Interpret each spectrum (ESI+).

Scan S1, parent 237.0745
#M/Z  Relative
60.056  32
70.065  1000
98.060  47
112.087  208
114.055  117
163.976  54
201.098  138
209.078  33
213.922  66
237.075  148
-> Ranked ion formulas (unconfirmed): C7H14ClN4O3+ (69% of fragment height). Losses from the precursor: HCl to 201.098. Low-mass fragments fit 114.055 C5H8NO2+, 112.087 C5H10N3+, 70.065 C4H8N+. Possible markers: 70.065 (proline immonium). Observed at 194 s.

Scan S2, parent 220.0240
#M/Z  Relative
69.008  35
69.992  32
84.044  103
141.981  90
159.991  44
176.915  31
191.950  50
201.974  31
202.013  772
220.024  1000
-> Ranked ion formulas (unconfirmed): C10H6NO5+ (40% of fragment height). Top candidate: [M+H]+ of C10H5NO5. Losses from the precursor: H2O to 202.013. Observed at 197 s.

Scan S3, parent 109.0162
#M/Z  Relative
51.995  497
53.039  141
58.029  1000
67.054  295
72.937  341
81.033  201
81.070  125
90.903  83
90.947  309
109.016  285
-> Low-mass fragments fit 58.029 C2H4NO+. Observed at 198 s.

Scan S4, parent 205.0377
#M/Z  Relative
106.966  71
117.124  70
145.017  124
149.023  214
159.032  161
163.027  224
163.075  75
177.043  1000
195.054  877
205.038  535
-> Losses from the precursor: CO to 177.043, C2H2O to 163.027, CH2O2 to 159.032, C2H4O2 to 145.017. Observed at 201 s.

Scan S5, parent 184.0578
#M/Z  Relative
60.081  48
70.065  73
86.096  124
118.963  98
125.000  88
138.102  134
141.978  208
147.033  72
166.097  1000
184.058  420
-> Ion formula probably C6H11NNaO4+. This scan alone may not settle the call. Some main peaks are unassigned, so the spectrum may be mixed. Observed at 203 s.

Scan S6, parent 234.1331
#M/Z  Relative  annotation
60.081  22  C3H10N+ (loss of C7H10O5)
93.008  18
103.039  117  C4H7O3+ (loss of C6H13NO2)
114.076  17
162.112  157  C7H16NO3+ (loss of C3H4O2)
175.060  95  C7H11O5+ (loss of C3H9N)
234.133  1000  C10H20NO5+ (precursor)
-> Ion C10H20NO5+, likely [M+H]+ of C10H19NO5; structure open. Observed at 203 s.
Candidates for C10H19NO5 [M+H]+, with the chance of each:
CC(O)C(=O)OC(CC(=O)[O-])C[N+](C)(C)C (in silico) (0.16)
Hydroxypropionylcarnitine, C[N+](C)(C)CC(CC(=O)[O-])OC(=O)CCO (0.06)
other (0.78)

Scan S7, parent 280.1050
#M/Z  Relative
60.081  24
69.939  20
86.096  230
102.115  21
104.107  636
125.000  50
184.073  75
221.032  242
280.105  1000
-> Ranked ion formulas (unconfirmed): C14H15N3NaO2+ (95% of fragment height). Losses from the precursor: C3H9N to 221.032. Low-mass fragments fit 104.107 C5H14NO+, 86.096 C5H12N+. Possible markers: 104.107 (choline). Observed at 208 s.

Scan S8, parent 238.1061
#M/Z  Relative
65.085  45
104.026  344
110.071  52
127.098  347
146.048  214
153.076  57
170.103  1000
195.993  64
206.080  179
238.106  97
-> Losses from the precursor: CH4O to 206.080. Low-mass fragments fit 170.103 C6H12N5O+, 127.098 C5H11N4+, 110.071 C5H8N3+. Observed at 214 s.

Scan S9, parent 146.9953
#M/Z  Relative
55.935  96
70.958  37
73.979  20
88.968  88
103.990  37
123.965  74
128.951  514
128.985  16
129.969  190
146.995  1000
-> Composition C4H4ClN2O2+; not identified further. Observed at 215 s.

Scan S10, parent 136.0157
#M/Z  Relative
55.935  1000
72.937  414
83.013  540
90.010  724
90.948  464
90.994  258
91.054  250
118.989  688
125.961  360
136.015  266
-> Reads as inorganic or metal-containing ion. This scan alone may not settle the call. Observed at 217 s.

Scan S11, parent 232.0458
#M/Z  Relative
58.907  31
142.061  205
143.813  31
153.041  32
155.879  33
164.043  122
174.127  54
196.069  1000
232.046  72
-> Losses from the precursor: HCl to 196.069. Observed at 218 s.

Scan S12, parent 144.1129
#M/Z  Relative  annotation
60.056  134
67.054  55  C5H7+ (loss of CH7N3O)
84.081  251  C5H10N+ (loss of CH4N2O)
85.028  68
85.065  331  C5H9O+ (loss of CH5N3)
98.060  71  C5H8NO+ (loss of CH6N2)
102.091  75  C5H12NO+ (loss of CH2N2)
116.972  188
117.980  59
144.113  1000  C6H14N3O+ (precursor)
-> Ion C6H14N3O+, likely [M+H]+ of C6H13N3O; structure open. Observed at 226 s.

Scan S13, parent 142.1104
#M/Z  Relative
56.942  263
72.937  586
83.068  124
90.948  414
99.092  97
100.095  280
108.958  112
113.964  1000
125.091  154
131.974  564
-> Low-mass fragments fit 99.092 C5H11N2+. Observed at 228 s.

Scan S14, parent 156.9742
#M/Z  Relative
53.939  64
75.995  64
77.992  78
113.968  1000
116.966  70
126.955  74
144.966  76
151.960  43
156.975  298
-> Reads as inorganic or metal-containing ion. Observed at 232 s.

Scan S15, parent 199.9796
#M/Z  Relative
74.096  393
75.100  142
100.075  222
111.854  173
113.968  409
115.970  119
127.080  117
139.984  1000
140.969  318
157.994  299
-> Not annotated. Observed at 233 s.

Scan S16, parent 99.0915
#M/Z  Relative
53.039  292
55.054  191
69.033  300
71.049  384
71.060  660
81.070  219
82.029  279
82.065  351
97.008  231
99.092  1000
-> Composition C5H11N2+; not identified further. Possibly formed in the source. Observed at 234 s.

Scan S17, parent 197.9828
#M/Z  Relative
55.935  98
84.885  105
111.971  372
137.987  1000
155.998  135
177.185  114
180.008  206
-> Reads as inorganic or metal-containing ion. Observed at 238 s.

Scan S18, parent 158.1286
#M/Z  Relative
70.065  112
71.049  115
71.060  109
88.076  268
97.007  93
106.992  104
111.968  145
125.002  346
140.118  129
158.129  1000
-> Ion formula probably C7H16N3O+. Possibly formed in the source. Observed at 242 s.

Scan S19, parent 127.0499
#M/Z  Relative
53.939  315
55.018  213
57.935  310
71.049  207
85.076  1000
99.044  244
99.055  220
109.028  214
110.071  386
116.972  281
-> Ion C5H7N2O2+, likely [M+H]+ of C5H6N2O2; structure open. Observed at 243 s.

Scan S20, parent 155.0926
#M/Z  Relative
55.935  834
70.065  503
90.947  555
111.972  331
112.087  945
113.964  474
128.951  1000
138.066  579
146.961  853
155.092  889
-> Ion formula probably C6H11N4O+. Another ion of the same compound would help confirm this. Some main peaks are unassigned, so the spectrum may be mixed. Observed at 250 s.

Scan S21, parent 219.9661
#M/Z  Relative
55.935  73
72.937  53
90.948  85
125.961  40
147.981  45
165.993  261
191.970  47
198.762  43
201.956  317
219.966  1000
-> Reads as inorganic or metal-containing ion. Observed at 259 s.

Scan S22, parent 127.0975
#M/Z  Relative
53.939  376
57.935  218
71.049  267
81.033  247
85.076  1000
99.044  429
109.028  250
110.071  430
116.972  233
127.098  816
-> Ion C5H11N4+, likely [M+H]+ of C5H10N4; structure open. Observed at 268 s.

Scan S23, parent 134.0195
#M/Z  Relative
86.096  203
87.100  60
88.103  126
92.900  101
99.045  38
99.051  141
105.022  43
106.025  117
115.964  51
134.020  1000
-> Losses from the precursor: CO to 106.025. Observed at 271 s.

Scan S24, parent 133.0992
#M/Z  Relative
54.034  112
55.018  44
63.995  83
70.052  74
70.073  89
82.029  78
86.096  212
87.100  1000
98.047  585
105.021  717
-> Unknown. Observed at 273 s.

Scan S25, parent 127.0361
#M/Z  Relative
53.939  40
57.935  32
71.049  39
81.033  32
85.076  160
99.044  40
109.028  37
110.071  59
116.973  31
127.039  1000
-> Composition C6H7O3+; not identified further. Observed at 275 s.

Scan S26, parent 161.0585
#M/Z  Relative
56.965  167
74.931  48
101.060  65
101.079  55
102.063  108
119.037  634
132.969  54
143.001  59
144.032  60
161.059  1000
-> Unassigned. Observed at 277 s.

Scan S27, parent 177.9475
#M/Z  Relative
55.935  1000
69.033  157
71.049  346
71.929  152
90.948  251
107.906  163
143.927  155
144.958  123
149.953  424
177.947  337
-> Reads as inorganic or metal-containing ion. Observed at 285 s.

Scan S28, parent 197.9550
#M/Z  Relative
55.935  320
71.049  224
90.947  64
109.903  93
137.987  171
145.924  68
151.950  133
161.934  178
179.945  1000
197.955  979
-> Reads as inorganic or metal-containing ion. Observed at 285 s.

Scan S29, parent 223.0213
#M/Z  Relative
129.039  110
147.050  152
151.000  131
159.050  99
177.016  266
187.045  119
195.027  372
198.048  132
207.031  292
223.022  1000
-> Losses from the precursor: CO to 195.027, HCl to 187.045, CH2O2 to 177.016. Observed at 286 s.

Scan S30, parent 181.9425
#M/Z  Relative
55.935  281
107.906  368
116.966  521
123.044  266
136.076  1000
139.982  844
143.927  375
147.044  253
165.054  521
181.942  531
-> Reads as inorganic or metal-containing ion. Observed at 286 s.

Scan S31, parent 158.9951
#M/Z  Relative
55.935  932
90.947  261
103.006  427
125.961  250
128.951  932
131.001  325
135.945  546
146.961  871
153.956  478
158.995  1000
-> Reads as inorganic or metal-containing ion. Observed at 287 s.

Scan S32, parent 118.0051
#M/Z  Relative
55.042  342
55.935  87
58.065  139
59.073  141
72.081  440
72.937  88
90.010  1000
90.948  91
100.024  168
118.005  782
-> Losses from the precursor: CO to 90.010. Observed at 294 s.

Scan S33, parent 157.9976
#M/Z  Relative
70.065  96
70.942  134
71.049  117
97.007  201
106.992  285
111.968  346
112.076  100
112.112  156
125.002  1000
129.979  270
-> No confident match or formula. Observed at 296 s.

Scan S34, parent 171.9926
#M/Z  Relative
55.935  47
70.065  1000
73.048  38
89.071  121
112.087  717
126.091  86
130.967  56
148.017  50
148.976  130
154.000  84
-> Unknown. Observed at 297 s.

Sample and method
Organism: Homo sapiens
Preparation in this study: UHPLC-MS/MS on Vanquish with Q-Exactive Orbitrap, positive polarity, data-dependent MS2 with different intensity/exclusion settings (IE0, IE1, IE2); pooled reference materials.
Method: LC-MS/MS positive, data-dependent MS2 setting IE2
Material: serum
Project: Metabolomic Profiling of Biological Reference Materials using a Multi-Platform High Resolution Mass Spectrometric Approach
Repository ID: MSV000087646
